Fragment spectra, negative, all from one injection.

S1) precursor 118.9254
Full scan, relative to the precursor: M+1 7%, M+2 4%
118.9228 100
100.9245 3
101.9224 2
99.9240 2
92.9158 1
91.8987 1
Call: Likely inorganic or metal-containing ion. RT = 3.8 min Energy setting: 21.5.

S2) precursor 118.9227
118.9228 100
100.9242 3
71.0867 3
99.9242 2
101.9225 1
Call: Likely inorganic or metal-containing ion. RT = 3.9 min Energy setting: 21.5.

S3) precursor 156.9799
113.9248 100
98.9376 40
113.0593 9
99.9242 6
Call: Likely inorganic or metal-containing ion. RT = 3.9 min Energy setting: 21.5.

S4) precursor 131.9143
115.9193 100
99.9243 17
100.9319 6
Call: Likely inorganic or metal-containing ion. A better scan would help confirm this. RT = 3.9 min Energy setting: 21.5.

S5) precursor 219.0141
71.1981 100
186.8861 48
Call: Best ion formula, uncertain: C7H7O8-. A better scan would help confirm this. The spectrum may be mixed. RT = 3.9 min Energy setting: 21.5.

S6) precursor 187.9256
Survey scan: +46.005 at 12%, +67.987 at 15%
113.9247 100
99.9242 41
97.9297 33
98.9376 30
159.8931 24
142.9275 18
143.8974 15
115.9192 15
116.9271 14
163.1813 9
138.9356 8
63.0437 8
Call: Likely inorganic or metal-containing ion. RT = 3.9 min Energy setting: 21.5.

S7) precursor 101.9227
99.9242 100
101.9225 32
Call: Likely inorganic or metal-containing ion. The spectrum may be mixed. RT = 3.9 min Energy setting: 21.5.

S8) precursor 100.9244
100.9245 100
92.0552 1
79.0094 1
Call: Likely inorganic or metal-containing ion. A better scan would help confirm this. The spectrum may be mixed. RT = 3.9 min Energy setting: 21.5.

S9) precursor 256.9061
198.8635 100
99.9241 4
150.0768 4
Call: Likely inorganic or metal-containing ion. A better scan would help confirm this. RT = 3.9 min Energy setting: 21.5.

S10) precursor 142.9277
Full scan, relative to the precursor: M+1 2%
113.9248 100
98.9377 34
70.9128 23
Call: Likely inorganic or metal-containing ion. A better scan would help confirm this. RT = 4.0 min Energy setting: 21.5.

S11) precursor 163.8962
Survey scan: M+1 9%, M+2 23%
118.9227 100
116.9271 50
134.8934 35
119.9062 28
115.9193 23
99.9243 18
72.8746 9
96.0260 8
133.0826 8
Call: Likely inorganic or metal-containing ion. RT = 4.0 min Energy setting: 21.5.

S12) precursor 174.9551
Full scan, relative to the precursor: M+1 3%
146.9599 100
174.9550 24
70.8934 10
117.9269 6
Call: Likely inorganic or metal-containing ion. RT = 4.0 min Energy setting: 21.5.

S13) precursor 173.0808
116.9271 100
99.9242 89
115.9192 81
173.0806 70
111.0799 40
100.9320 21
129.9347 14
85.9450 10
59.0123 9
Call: Likely inorganic or metal-containing ion. RT = 4.0 min Energy setting: 21.5.

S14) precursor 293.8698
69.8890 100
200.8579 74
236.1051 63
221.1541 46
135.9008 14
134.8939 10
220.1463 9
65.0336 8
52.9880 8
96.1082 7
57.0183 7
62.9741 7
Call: Likely inorganic or metal-containing ion. RT = 4.0 min Energy setting: 21.5.

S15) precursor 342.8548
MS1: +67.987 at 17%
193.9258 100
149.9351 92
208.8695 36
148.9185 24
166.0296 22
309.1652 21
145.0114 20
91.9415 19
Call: Likely inorganic or metal-containing ion. RT = 4.0 min Energy setting: 21.5.

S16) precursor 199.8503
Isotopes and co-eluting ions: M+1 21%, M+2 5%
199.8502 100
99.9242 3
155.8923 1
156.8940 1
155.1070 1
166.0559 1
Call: Likely inorganic or metal-containing ion. RT = 4.0 min Energy setting: 21.5.

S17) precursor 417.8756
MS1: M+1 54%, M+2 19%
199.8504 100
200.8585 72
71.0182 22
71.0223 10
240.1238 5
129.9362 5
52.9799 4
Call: Likely inorganic or metal-containing ion. A better scan would help confirm this. RT = 4.0 min Energy setting: 21.5.

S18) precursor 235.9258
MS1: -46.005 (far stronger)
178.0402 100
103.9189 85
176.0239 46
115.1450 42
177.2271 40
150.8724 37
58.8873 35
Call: Likely inorganic or metal-containing ion. A better scan would help confirm this. RT = 4.0 min Energy setting: 21.5.

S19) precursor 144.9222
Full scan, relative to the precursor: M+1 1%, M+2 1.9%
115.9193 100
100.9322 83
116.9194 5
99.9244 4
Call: Likely inorganic or metal-containing ion. RT = 4.1 min Energy setting: 21.5.

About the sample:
Sample origin: Solanum lycopersicum
MS platform: Thermo Q Exactive Plus Orbitrap
This injection: strain: Moneymaker; method: C30 reversed phase, negative mode; material: roots; treatment: hypoxia (48 h waterlogging); extract: isopropanol/chloroform/methanol lipid extraction; chromatography: Reversed phase; Thermo Accucore C30 (150 x 2.1mm,2.6um)
Data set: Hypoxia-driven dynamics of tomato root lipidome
